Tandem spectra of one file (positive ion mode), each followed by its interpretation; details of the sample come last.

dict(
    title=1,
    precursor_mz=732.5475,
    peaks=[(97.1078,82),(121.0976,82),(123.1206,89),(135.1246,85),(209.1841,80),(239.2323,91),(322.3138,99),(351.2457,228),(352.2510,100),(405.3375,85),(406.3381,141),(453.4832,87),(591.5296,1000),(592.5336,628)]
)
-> Probably PE 35:1, C40H78NO8P, as [M+H]+. Confidence 0.74. Observed at 6.8 min.
Assigned peaks: 592.5336 C37H70NO4+ loss of C3H9O4P; 405.3375 C26H45O3+; 322.3138 C21H40NO+

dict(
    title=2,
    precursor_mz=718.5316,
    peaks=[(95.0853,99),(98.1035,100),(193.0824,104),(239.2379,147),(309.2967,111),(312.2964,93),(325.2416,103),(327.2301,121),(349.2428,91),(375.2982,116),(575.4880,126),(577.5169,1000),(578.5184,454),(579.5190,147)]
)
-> Likely formula C39H76NO8P ([M+H]+, ion C39H77NO8P+). Confidence 0.74. Observed at 7.0 min.
Assigned peaks: 577.5169 C37H69O4+ loss of C2H8NO4P; 239.2379 C16H31O+; 95.0853 C7H11+

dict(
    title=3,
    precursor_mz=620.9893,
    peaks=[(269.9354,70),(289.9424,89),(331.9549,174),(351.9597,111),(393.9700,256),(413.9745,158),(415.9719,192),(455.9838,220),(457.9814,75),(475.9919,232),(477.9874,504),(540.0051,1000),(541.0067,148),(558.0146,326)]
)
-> Reads as inorganic or metal-containing ion. Confidence 0.80. Observed at 7.9 min.

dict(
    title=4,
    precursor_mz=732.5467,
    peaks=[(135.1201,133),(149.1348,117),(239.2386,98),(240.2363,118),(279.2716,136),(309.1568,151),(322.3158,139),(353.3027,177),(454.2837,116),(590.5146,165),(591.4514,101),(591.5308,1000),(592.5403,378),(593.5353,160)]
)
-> Tentative composition C40H79NO8P+. Confidence 0.74. Observed at 10.9 min.
Assigned peaks: 592.5403 C34H75NO4P+ loss of C6H4O4; 590.5146 C37H68NO4+ loss of C3H11O4P; 353.3027 C22H41O3+; 279.2716 C19H35O+; 239.2386 C16H31O+

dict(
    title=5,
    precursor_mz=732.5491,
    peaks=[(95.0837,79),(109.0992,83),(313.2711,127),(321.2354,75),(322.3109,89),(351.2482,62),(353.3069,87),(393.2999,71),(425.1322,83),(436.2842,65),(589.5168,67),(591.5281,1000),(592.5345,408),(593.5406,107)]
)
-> Tentative composition C40H79NO8P+. Likely class: Glycerophospholipids. Confidence 0.84. Observed at 14.9 min.
Assigned peaks: 436.2842 C21H43NO6P+; 393.2999 C24H41O4+; 353.3069 C22H41O3+; 322.3109 C21H40NO+; 313.2711 C19H37O3+

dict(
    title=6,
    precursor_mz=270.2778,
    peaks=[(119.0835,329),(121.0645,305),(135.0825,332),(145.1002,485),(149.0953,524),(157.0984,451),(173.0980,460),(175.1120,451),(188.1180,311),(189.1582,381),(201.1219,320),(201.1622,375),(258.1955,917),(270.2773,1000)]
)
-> Unassigned. Observed at 15.0 min.

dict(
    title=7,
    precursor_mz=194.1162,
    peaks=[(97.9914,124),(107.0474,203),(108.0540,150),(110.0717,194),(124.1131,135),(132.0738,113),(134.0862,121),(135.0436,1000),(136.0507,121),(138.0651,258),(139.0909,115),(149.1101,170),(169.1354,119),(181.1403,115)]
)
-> Formula candidates: C11H16NO2+ 0.23. Precursor loses C3H9N to 135.0436. Small ions: 124.1131 C8H14N+. Observed at 17.7 min.

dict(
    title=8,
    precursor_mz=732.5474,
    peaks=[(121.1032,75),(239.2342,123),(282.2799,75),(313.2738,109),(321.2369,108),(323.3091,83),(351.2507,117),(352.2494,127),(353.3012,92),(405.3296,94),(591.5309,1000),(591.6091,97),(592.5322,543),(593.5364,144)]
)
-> Probably PE 35:1, C40H78NO8P, as [M+H]+. Confidence 0.74. Observed at 18.8 min.
Assigned peaks: 592.5322 C37H70NO4+ loss of C3H9O4P; 352.2494 C20H34NO4+; 351.2507 C21H35O4+; 313.2738 C19H37O3+; 282.2799 C18H36NO+

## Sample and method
Acquired on: maXis
Run type: blank
Study: Cave Bacteria Metabolic Profiling
MassIVE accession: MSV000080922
